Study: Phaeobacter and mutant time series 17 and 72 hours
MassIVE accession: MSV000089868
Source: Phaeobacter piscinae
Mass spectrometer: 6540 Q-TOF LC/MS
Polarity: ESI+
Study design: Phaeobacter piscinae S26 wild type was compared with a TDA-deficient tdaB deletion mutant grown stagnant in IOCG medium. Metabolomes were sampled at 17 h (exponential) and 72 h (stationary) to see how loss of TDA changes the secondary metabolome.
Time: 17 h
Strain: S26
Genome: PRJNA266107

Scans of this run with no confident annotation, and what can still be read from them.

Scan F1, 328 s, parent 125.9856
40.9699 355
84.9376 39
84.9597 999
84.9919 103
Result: Reads as inorganic or metal-containing ion. This scan alone may not settle the call. Estimated probability 0.63.

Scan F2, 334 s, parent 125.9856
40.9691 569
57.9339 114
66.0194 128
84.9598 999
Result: Reads as inorganic or metal-containing ion. This scan alone may not settle the call. Estimated probability 0.58.

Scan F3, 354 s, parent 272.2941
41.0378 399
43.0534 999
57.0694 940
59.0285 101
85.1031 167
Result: Ion formula probably C17H38NO+. Estimated probability 0.75.
Annotated peaks: 57.0694 = C4H9+; 43.0534 = C3H7+; 41.0378 = C3H5+

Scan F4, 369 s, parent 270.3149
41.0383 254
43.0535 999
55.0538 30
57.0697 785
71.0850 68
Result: The ion is C18H40N+. Likely class: Organonitrogen compounds. This scan alone may not settle the call. Estimated probability 0.98.
Annotated peaks: 71.0850 = C5H11+; 57.0697 = C4H9+; 43.0535 = C3H7+; 41.0383 = C3H5+

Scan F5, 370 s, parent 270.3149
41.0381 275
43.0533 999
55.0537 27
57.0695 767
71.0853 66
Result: The ion is C18H40N+. Likely class: Organonitrogen compounds. This scan alone may not settle the call. Estimated probability 0.98.
Annotated peaks: 71.0853 = C5H11+; 57.0695 = C4H9+; 43.0533 = C3H7+; 41.0381 = C3H5+

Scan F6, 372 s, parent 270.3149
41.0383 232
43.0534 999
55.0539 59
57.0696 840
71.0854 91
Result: The ion is C18H40N+. Likely class: Organonitrogen compounds. This scan alone may not settle the call. Estimated probability 0.96.
Annotated peaks: 71.0854 = C5H11+; 57.0696 = C4H9+; 55.0539 = C4H7+; 43.0534 = C3H7+; 41.0383 = C3H5+

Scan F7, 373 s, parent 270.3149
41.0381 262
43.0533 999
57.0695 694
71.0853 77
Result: The ion is C18H40N+. Likely class: Organonitrogen compounds. This scan alone may not settle the call. Estimated probability 0.90.
Annotated peaks: 71.0853 = C5H11+; 57.0695 = C4H9+; 43.0533 = C3H7+; 41.0381 = C3H5+

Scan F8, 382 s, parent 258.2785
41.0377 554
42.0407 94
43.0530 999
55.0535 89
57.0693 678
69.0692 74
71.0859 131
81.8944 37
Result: The ion is C16H36NO+. Estimated probability 0.96.
Annotated peaks: 71.0859 = C5H11+; 69.0692 = C5H9+; 57.0693 = C4H9+; 55.0535 = C4H7+; 41.0377 = C3H5+

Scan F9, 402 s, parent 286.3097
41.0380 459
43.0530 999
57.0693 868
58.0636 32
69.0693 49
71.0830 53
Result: The ion is C18H40NO+. Estimated probability 0.93.
Annotated peaks: 69.0693 = C5H9+; 57.0693 = C4H9+; 41.0380 = C3H5+

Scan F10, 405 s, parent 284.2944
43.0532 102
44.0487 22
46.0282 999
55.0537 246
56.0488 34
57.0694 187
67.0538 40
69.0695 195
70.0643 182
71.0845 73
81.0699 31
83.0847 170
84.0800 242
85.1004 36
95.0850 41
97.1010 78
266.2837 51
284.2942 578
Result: Ion formula probably C18H38NO+. This scan alone may not settle the call. Estimated probability 0.88.
Candidates for C18H37NO [M+H]+, with the chance of each: Dodecanamide, N-hexyl-, CCCCCCCCCCCC(=O)NCCCCCC, p=0.30; N-hexadecylacetamide, CCCCCCCCCCCCCCCCNC(C)=O, p=0.03; other, p=0.67
Annotated peaks: 284.2942 = C18H38NO+ (precursor); 266.2837 = C18H36N+ loss of H2O; 97.1010 = C7H13+; 95.0850 = C7H11+; 84.0800 = C5H10N+; 83.0847 = C6H11+; 71.0845 = C5H11+; 70.0643 = C4H8N+; 69.0695 = C5H9+; 67.0538 = C5H7+; 57.0694 = C4H9+; 55.0537 = C4H7+; 46.0282 = CH4NO+; 43.0532 = C3H7+

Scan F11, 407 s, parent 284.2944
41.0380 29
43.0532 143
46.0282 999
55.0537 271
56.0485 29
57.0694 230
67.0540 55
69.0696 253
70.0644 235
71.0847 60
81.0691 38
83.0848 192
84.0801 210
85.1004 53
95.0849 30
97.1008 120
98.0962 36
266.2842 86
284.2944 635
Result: Ion formula probably C18H38NO+. This scan alone may not settle the call. Estimated probability 0.89.
Candidates for C18H37NO [M+H]+, with the chance of each: Dodecanamide, N-hexyl-, CCCCCCCCCCCC(=O)NCCCCCC, p=0.30; N-hexadecylacetamide, CCCCCCCCCCCCCCCCNC(C)=O, p=0.03; other, p=0.67
Annotated peaks: 284.2944 = C18H38NO+ (precursor); 266.2842 = C18H36N+ loss of H2O; 97.1008 = C7H13+; 85.1004 = C6H13+; 84.0801 = C5H10N+; 83.0848 = C6H11+; 71.0847 = C5H11+; 70.0644 = C4H8N+; 69.0696 = C5H9+; 67.0540 = C5H7+; 57.0694 = C4H9+; 55.0537 = C4H7+; 46.0282 = CH4NO+; 43.0532 = C3H7+

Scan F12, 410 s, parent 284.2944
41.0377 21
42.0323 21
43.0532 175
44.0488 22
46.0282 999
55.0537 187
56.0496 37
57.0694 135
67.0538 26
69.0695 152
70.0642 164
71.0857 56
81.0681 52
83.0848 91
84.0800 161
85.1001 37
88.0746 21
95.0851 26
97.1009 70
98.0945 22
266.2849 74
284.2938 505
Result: The ion is C18H38NO+. This scan alone may not settle the call. Estimated probability 0.93.
Candidates for C18H37NO [M+H]+, with the chance of each: Dodecanamide, N-hexyl-, CCCCCCCCCCCC(=O)NCCCCCC, p=0.30; N-hexadecylacetamide, CCCCCCCCCCCCCCCCNC(C)=O, p=0.03; other, p=0.67
Annotated peaks: 284.2938 = C18H38NO+ (precursor); 266.2849 = C18H36N+ loss of H2O; 97.1009 = C7H13+; 84.0800 = C5H10N+; 83.0848 = C6H11+; 71.0857 = C5H11+; 70.0642 = C4H8N+; 69.0695 = C5H9+; 57.0694 = C4H9+; 55.0537 = C4H7+; 46.0282 = CH4NO+; 43.0532 = C3H7+

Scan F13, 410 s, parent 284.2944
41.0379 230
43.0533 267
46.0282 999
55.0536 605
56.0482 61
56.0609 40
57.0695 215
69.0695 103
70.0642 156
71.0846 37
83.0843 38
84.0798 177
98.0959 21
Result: C18H38NO+; most likely C18H37NO as [M+H]+. No structure assigned. This scan alone may not settle the call. Estimated probability 0.71.
Candidates for C18H37NO [M+H]+, with the chance of each: Dodecanamide, N-hexyl-, CCCCCCCCCCCC(=O)NCCCCCC, p=0.30; N-hexadecylacetamide, CCCCCCCCCCCCCCCCNC(C)=O, p=0.03; other, p=0.67
Annotated peaks: 84.0798 = C5H10N+; 70.0642 = C4H8N+; 69.0695 = C5H9+; 57.0695 = C4H9+; 55.0536 = C4H7+; 46.0282 = CH4NO+; 43.0533 = C3H7+; 41.0379 = C3H5+

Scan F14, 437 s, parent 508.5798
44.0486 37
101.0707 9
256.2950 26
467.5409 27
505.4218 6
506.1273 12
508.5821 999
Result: Ion formula probably C35H74N+.

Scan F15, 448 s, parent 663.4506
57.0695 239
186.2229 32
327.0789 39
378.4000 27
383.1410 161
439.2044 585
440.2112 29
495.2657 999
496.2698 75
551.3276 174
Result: [M+H]+ of C42H63O4P, probably Tris(2,4-di-tert-butylphenyl)phosphate, CC(C)(C)c1ccc(OP(=O)(Oc2ccc(C(C)(C)C)cc2C(C)(C)C)Oc2ccc(C(C)(C)C)cc2C(C)(C)C)c(C(C)(C)C)c1. Likely class: Organic phosphoric acids and derivatives. Estimated probability 0.80.
Candidates for C42H63O4P [M+H]+, with the chance of each: Tris(2,4-di-tert-butylphenyl)phosphate, CC(C)(C)c1ccc(OP(=O)(Oc2ccc(C(C)(C)C)cc2C(C)(C)C)Oc2ccc(C(C)(C)C)cc2C(C)(C)C)c(C(C)(C)C)c1, p=0.80; other, p=0.20
Annotated peaks: 551.3276 = C34H48O4P+; 495.2657 = C30H40O4P+; 439.2044 = C26H32O4P+; 383.1410 = C22H24O4P+; 57.0695 = C4H9+ from *C(C)(C)C

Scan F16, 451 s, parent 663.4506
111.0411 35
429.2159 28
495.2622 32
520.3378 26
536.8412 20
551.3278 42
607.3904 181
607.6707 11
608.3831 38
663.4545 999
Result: C42H64O4P+; most likely C42H63O4P as [M+H]+. No structure assigned. Estimated probability 0.89.
Candidates for C42H63O4P [M+H]+, with the chance of each: Tris(2,4-di-tert-butylphenyl)phosphate, CC(C)(C)c1ccc(OP(=O)(Oc2ccc(C(C)(C)C)cc2C(C)(C)C)Oc2ccc(C(C)(C)C)cc2C(C)(C)C)c(C(C)(C)C)c1, p=0.28; tris[3,5-di(butan-2-yl)phenyl] phosphate, CCC(C)c1cc(OP(=O)(Oc2cc(C(C)CC)cc(C(C)CC)c2)Oc2cc(C(C)CC)cc(C(C)CC)c2)cc(C(C)CC)c1, p=0.08; CC(C)(C)c1cc(OP(=O)(Oc2ccc(C(C)(C)C)cc2C(C)(C)C)Oc2ccc(C(C)(C)C)cc2C(C)(C)C)cc(C(C)(C)C)c1, p=0.05; tris(2,5-ditert-butylphenyl) phosphate, CC(C)(C)c1ccc(C(C)(C)C)c(OP(=O)(Oc2cc(C(C)(C)C)ccc2C(C)(C)C)Oc2cc(C(C)(C)C)ccc2C(C)(C)C)c1, p=0.04; other, p=0.55
Annotated peaks: 663.4545 = C42H64O4P+ (precursor); 607.3904 = C38H56O4P+ loss of C4H8; 551.3278 = C34H48O4P+; 495.2622 = C30H40O4P+; 429.2159 = C25H34O4P+

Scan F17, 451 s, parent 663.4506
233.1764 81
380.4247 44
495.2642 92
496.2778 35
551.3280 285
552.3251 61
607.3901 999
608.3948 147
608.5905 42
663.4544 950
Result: [M+H]+ of C42H63O4P, probably Tris(2,4-di-tert-butylphenyl)phosphate, CC(C)(C)c1ccc(OP(=O)(Oc2ccc(C(C)(C)C)cc2C(C)(C)C)Oc2ccc(C(C)(C)C)cc2C(C)(C)C)c(C(C)(C)C)c1. Likely class: Organic phosphoric acids and derivatives. Estimated probability 0.86.
Candidates for C42H63O4P [M+H]+, with the chance of each: Tris(2,4-di-tert-butylphenyl)phosphate, CC(C)(C)c1ccc(OP(=O)(Oc2ccc(C(C)(C)C)cc2C(C)(C)C)Oc2ccc(C(C)(C)C)cc2C(C)(C)C)c(C(C)(C)C)c1, p=0.86; other, p=0.14
Annotated peaks: 663.4544 = C42H64O4P+ (precursor); 607.3901 = C38H56O4P+ loss of C4H8; 551.3280 = C34H48O4P+; 495.2642 = C30H40O4P+

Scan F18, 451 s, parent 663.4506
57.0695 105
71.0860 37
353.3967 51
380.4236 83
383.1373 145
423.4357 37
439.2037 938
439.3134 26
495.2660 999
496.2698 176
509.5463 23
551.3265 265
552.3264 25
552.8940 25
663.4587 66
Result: [M+H]+ of C42H63O4P, probably Tris(2,4-di-tert-butylphenyl)phosphate, CC(C)(C)c1ccc(OP(=O)(Oc2ccc(C(C)(C)C)cc2C(C)(C)C)Oc2ccc(C(C)(C)C)cc2C(C)(C)C)c(C(C)(C)C)c1. Likely class: Organic phosphoric acids and derivatives. Estimated probability 0.80.
Candidates for C42H63O4P [M+H]+, with the chance of each: Tris(2,4-di-tert-butylphenyl)phosphate, CC(C)(C)c1ccc(OP(=O)(Oc2ccc(C(C)(C)C)cc2C(C)(C)C)Oc2ccc(C(C)(C)C)cc2C(C)(C)C)c(C(C)(C)C)c1, p=0.80; other, p=0.20
Annotated peaks: 663.4587 = C42H64O4P+ (precursor); 551.3265 = C34H48O4P+; 495.2660 = C30H40O4P+; 439.2037 = C26H32O4P+; 57.0695 = C4H9+ from *C(C)(C)C

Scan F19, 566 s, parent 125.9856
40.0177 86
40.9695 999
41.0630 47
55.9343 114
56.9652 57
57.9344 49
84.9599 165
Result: Reads as inorganic or metal-containing ion. Estimated probability 0.80.
